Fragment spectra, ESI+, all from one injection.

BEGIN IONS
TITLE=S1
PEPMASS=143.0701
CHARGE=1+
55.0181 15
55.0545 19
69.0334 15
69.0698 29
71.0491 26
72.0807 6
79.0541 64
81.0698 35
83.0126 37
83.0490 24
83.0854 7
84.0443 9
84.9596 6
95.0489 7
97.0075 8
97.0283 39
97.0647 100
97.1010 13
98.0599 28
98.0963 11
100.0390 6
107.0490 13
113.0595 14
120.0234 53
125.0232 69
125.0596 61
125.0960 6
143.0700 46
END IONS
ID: Likely formula C7H10O3 ([M+H]+, ion C7H11O3+). Confidence 0.83. Retention 2.5 min.
Fragment ions: 55.0181 C3H3O+ loss of C4H8O2; 55.0545 C4H7+ loss of C3H4O3; 69.0334 C4H5O+ loss of C3H6O2; 69.0698 C5H9+ loss of C2H2O3; 71.0491 C4H7O+ loss of C3H4O2; 79.0541 C6H7+ loss of CH2O2 + H2O; 81.0698 C6H9+ loss of CH2O3; 83.0126 C4H3O2+ loss of C3H8O; 83.0490 C5H7O+ loss of C2H4O2; 95.0489 C6H7O+ loss of CH4O2; 97.0283 C5H5O2+ loss of C2H6O; 97.0647 C6H9O+ loss of CH2O2; 107.0490 C7H7O+ loss of 2 H2O; 113.0595 C6H9O2+ loss of CH2O; 125.0596 C7H9O2+ loss of H2O; 143.0700 C7H11O3+ precursor

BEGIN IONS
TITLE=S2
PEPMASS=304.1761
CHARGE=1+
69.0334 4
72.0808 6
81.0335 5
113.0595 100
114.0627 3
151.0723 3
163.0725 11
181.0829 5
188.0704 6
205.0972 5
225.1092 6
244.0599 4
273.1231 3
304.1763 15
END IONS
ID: Likely formula C14H22O6 ([M+NH4]+, ion C14H26NO6+). This scan alone may not settle the call. Confidence 0.92. Retention 2.5 min.
Fragment ions: 81.0335 C5H5O+; 113.0595 C6H9O2+; 188.0704 C11H10NO2+; 304.1763 C14H26NO6+ precursor

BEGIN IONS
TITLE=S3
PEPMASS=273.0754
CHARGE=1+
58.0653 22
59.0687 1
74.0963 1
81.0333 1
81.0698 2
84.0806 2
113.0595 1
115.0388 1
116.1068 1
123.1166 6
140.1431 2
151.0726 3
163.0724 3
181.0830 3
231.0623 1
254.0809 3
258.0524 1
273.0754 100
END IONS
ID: Best ion formula, uncertain: C15H13O5+. This scan alone may not settle the call. Retention 2.5 min.

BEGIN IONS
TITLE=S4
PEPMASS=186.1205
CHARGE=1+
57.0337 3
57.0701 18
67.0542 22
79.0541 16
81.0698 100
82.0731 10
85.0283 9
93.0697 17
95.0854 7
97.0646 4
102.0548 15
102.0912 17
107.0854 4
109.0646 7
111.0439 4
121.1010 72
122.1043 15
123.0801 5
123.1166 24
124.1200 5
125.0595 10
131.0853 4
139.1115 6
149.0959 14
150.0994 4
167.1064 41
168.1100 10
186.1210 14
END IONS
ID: Likely formula C10H16O3 ([M+H]+, ion C10H17O3+). What was isolated is the M+1 isotope of that ion. Confidence 0.88. Retention 2.5 min.

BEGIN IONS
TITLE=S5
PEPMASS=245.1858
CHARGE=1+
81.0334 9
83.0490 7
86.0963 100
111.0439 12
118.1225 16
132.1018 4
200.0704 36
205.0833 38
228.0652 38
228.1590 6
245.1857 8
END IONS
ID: Likely Leucylleucine, CC(C)CC(N)C(=O)NC(CC(C)C)C(=O)O or a close isomer (C12H24N2O3, [M+H]+). Likely class: Carboxylic acids and derivatives. Confidence 0.73. Retention 2.5 min.
Fragment ions: 81.0334 C5H5O+; 83.0490 C5H7O+; 86.0963 C5H12N+; 111.0439 C6H7O2+; 118.1225 C6H16NO+; 132.1018 C6H14NO2+; 228.1590 C12H22NO3+ loss of NH3; 245.1857 C12H25N2O3+ precursor
Ranked candidates for C12H24N2O3 [M+H]+: 6% Leucylleucine, CC(C)CC(N)C(=O)NC(CC(C)C)C(=O)O; 4% Isoleucylisoleucine, CCC(C)C(N)C(=O)NC(C(=O)O)C(C)CC; 3% H-Leu-Ile-OH, CCC(C)C(NC(=O)C(N)CC(C)C)C(=O)O; 87% not listed

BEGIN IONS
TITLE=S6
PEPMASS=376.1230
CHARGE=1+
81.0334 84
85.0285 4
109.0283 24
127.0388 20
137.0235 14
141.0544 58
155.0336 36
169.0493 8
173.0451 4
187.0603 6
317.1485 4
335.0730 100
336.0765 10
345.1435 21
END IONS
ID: Likely formula C15H18O10 ([M+NH4]+, ion C15H22NO10+). Confidence 0.74. Retention 2.5 min.
Fragment ions: 81.0334 C5H5O+; 85.0285 C4H5O2+; 109.0283 C6H5O2+; 127.0388 C6H7O3+; 137.0235 C7H5O3+; 141.0544 C7H9O3+; 155.0336 C7H7O4+; 169.0493 C8H9O4+; 173.0451 C7H9O5+; 187.0603 C8H11O5+

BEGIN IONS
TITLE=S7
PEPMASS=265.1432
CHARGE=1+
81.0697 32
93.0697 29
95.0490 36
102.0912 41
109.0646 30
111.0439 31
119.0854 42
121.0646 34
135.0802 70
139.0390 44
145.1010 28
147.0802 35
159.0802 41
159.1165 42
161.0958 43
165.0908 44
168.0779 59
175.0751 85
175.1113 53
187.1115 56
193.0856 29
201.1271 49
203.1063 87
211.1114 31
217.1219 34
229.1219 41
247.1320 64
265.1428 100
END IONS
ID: Likely formula C15H20O4 ([M+H]+, ion C15H21O4+). Confidence 0.82. Retention 2.6 min.
Fragment ions: 81.0697 C6H9+; 93.0697 C7H9+; 95.0490 C6H7O+; 109.0646 C7H9O+; 111.0439 C6H7O2+; 119.0854 C9H11+; 121.0646 C8H9O+; 135.0802 C9H11O+; 139.0390 C7H7O3+; 145.1010 C11H13+; 147.0802 C10H11O+; 159.0802 C11H11O+; 159.1165 C12H15+; 161.0958 C11H13O+; 165.0908 C10H13O2+; 168.0779 C9H12O3+•; 175.0751 C11H11O2+ loss of C4H10O2; 175.1113 C12H15O+ loss of C3H6O3; 187.1115 C13H15O+ loss of C2H6O3; 193.0856 C11H13O3+ loss of C4H8O; 201.1271 C14H17O+ loss of CH2O2 + H2O; 203.1063 C13H15O2+ loss of C2H6O2; 211.1114 C15H15O+ loss of 3 H2O; 217.1219 C14H17O2+ loss of CH4O2; 229.1219 C15H17O2+ loss of 2 H2O; 247.1320 C15H19O3+ loss of H2O; 265.1428 C15H21O4+ precursor

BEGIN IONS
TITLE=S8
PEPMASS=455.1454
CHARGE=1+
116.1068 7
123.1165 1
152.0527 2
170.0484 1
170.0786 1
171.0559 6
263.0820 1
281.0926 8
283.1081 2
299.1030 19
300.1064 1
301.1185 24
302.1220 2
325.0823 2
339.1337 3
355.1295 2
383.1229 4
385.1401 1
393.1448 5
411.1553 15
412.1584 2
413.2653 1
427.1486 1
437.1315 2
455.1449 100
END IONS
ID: Likely formula C18H28N2O8S ([M+Na]+, ion C18H28N2NaO8S+). Confidence 0.81. Retention 2.6 min.
Fragment ions: 116.1068 C6H14NO+; 152.0527 C8H10NS+; 170.0786 C6H13NNaO3+; 325.0823 C12H18N2NaO5S+; 339.1337 C14H24N2NaO4S+; 355.1295 C14H24N2NaO5S+; 385.1401 C15H26N2NaO6S+ loss of C3H2O2; 393.1448 C17H26N2NaO5S+ loss of CH2O3; 411.1553 C17H28N2NaO6S+ loss of CO2; 455.1449 C18H28N2NaO8S+ precursor

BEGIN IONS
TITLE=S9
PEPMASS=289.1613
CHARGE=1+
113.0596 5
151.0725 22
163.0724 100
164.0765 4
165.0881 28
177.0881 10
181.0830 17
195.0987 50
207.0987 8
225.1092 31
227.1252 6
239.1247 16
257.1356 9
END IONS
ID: Best ion formula, uncertain: C10H21N6O4+. Retention 2.6 min.

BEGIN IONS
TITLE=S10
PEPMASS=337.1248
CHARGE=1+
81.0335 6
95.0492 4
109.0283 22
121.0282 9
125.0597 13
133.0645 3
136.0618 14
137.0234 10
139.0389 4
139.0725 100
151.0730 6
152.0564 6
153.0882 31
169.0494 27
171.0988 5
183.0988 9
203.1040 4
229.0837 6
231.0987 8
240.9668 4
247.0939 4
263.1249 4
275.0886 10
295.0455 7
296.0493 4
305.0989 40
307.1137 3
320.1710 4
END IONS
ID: Formula candidates: C13H17N6O5+, score 0.71; C15H22NaO7+, score 0.29. Top candidate: [M+H]+ of C13H16N6O5. Assuming C13H17N6O5+: fragment formulas: 305.0989 C12H13N6O4+, 275.0886 C11H11N6O3+, 263.1249 C11H15N6O2+, 231.0987 C10H11N6O+, 229.0837 C10H9N6O+, 203.1040 C9H11N6+, 183.0988 C6H11N6O+, 169.0494 C8H9O4+, 152.0564 C5H6N5O+, 139.0389 C7H7O3+, 137.0234 C7H5O3+, 136.0618 C5H6N5+, 125.0597 C7H9O2+, 121.0282 C7H5O2+, 109.0283 C6H5O2+, 81.0335 C5H5O+. Precursor loses CH4O to 305.0989. Retention 2.6 min.

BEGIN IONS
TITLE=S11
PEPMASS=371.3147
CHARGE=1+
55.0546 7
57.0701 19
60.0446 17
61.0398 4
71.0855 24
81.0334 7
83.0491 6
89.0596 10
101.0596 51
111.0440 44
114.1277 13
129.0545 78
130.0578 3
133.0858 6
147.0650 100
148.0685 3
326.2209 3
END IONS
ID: [M+H]+ of C22H42O4, probably Di(2-ethylhexyl) adipate, CCCCC(CC)COC(=O)CCCCC(=O)OCC(CC)CCCC. Likely class: Fatty Acyls. Confidence 0.87. Retention 2.6 min.
Fragment ions: 55.0546 C4H7+; 57.0701 C4H9+; 71.0855 C5H11+; 81.0334 C5H5O+; 83.0491 C5H7O+; 101.0596 C5H9O2+; 111.0440 C6H7O2+; 129.0545 C6H9O3+; 147.0650 C6H11O4+
Ranked candidates for C22H42O4 [M+H]+: 87% Di(2-ethylhexyl) adipate, CCCCC(CC)COC(=O)CCCCC(=O)OCC(CC)CCCC; 13% not listed

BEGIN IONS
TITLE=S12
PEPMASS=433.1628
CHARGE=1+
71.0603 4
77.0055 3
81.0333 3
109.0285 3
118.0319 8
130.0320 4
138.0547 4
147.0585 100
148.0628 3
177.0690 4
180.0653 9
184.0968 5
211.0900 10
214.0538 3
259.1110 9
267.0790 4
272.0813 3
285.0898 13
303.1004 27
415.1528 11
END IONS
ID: Likely formula C18H28N2O8S ([M+H]+, ion C18H29N2O8S+). This ion alone may not settle the call. Confidence 0.75. Retention 2.6 min.
Fragment ions: 71.0603 C3H7N2+; 118.0319 C4H8NOS+; 130.0320 C5H8NOS+; 147.0585 C5H11N2OS+; 180.0653 C9H10NO3+; 184.0968 C9H14NO3+; 211.0900 C10H15N2OS+; 259.1110 C11H19N2O3S+; 267.0790 C12H15N2O3S+; 285.0898 C12H17N2O4S+; 303.1004 C12H19N2O5S+; 415.1528 C18H27N2O7S+ loss of H2O

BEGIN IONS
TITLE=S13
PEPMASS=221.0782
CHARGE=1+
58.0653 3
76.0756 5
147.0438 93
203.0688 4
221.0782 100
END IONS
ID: Likely formula C10H14O4 ([M+Na]+, ion C10H14NaO4+). Confidence 0.87. Retention 2.6 min.
Fragment ions: 147.0438 C9H7O2+ loss of CH7NaO2; 221.0782 C10H14NaO4+ precursor

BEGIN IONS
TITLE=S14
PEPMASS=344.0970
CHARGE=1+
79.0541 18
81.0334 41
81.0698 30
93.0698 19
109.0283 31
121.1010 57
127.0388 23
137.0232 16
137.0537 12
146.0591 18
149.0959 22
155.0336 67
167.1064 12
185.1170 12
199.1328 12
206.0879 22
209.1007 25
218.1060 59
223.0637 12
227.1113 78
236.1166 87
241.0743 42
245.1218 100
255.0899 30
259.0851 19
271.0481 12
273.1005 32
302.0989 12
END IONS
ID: Composition C14H18NO9+; not identified further. This scan alone may not settle the call. Retention 2.6 min.

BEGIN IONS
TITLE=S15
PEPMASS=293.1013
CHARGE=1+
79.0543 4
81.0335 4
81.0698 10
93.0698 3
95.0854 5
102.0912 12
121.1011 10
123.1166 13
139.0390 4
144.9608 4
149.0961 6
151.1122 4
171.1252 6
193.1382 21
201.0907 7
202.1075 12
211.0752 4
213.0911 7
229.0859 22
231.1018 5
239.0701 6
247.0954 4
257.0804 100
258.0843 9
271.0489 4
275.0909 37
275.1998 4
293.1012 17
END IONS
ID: [M+H]+ of C15H16O6, probably Altenuene, COc1cc(O)c2c(c1)C1=CC(O)C(O)CC1(C)OC2=O. Confidence 0.75. Retention 2.7 min.
Fragment ions: 81.0698 C6H9+; 95.0854 C7H11+; 121.1011 C9H13+; 149.0961 C10H13O+; 201.0907 C13H13O2+ loss of C2H4O4; 213.0911 C14H13O2+ loss of CH4O4; 229.0859 C14H13O3+ loss of CH2O2 + H2O; 231.1018 C14H15O3+ loss of CH2O3; 239.0701 C15H11O3+ loss of 3 H2O; 247.0954 C14H15O4+ loss of CH2O2; 257.0804 C15H13O4+ loss of 2 H2O; 275.0909 C15H15O5+ loss of H2O; 293.1012 C15H17O6+ precursor
Ranked candidates for C15H16O6 [M+H]+: 75% Altenuene, COc1cc(O)c2c(c1)C1=CC(O)C(O)CC1(C)OC2=O; 25% not listed

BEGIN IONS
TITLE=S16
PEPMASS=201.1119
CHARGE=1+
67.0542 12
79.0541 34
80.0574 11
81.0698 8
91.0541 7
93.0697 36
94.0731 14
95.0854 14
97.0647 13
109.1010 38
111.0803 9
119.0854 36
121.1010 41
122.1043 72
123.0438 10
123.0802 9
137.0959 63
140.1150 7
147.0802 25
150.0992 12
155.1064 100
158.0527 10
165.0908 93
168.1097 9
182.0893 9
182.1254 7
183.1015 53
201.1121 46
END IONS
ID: Likely formula C10H16O4 ([M+H]+, ion C10H17O4+). Confidence 0.86. Retention 2.7 min.
Fragment ions: 67.0542 C5H7+; 79.0541 C6H7+; 81.0698 C6H9+; 91.0541 C7H7+; 93.0697 C7H9+; 95.0854 C7H11+; 97.0647 C6H9O+; 109.1010 C8H13+ loss of C2H4O4; 111.0803 C7H11O+ loss of C3H6O3; 119.0854 C9H11+ loss of CH6O4; 121.1010 C9H13+ loss of CH4O4; 123.0438 C7H7O2+ loss of C3H10O2; 123.0802 C8H11O+ loss of C2H6O3; 137.0959 C9H13O+ loss of CH2O2 + H2O; 147.0802 C10H11O+ loss of 3 H2O; 155.1064 C9H15O2+ loss of CH2O2; 165.0908 C10H13O2+ loss of 2 H2O; 183.1015 C10H15O3+ loss of H2O; 201.1121 C10H17O4+ precursor

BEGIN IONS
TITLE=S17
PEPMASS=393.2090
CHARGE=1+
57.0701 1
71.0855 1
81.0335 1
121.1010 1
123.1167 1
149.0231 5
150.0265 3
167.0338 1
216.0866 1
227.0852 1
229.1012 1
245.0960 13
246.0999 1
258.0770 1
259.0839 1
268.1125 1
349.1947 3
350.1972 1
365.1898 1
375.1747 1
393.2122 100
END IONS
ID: By mass alone: 123.1167 C9H15+, 81.0335 C5H5O+, 71.0855 C5H11+, 57.0701 C4H9+. Retention 2.7 min.

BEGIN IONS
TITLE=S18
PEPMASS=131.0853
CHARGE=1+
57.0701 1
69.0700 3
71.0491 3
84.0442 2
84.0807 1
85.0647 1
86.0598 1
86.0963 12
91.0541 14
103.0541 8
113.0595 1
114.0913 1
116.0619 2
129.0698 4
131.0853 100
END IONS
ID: Precursor loses C2H4 to 103.0541. By mass alone: 129.0698 C10H9+, 103.0541 C8H7+, 91.0541 C7H7+. Retention 2.7 min.

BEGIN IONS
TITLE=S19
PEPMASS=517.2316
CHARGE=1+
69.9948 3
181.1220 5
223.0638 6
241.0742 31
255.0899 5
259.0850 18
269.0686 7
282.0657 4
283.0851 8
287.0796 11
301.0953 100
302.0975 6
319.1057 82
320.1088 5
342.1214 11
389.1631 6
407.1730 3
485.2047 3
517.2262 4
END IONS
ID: Formula candidates: C22H37N4O8S+, score 0.13. Retention 2.7 min.

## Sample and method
Organism: Alternaria
Acquired on: Q Exactive
This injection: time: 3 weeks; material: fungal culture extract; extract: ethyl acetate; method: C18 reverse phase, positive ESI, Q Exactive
Project: Chemical and Genetic Fungal Diversity
